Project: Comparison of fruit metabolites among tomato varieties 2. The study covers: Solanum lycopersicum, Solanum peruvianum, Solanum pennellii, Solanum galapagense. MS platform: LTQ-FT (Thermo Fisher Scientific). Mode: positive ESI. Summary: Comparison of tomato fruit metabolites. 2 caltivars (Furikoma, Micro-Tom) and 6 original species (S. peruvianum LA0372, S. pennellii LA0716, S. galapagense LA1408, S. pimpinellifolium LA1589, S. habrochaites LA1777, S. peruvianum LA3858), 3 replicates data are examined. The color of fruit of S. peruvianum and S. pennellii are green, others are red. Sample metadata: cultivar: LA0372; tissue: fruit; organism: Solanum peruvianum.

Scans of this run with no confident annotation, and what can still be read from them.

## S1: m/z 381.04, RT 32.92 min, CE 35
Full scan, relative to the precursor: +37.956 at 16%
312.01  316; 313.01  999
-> Reads as inorganic or metal-containing ion. This scan alone may not settle the call. (p = 0.78)

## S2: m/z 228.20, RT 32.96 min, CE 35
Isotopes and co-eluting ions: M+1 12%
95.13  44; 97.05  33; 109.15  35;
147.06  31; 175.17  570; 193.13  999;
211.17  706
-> Ion formula probably C13H26NO2+. This scan alone may not settle the call.

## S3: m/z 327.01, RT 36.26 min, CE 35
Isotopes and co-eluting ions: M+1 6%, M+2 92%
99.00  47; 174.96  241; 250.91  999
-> Reads as inorganic or metal-containing ion. (p = 0.65)
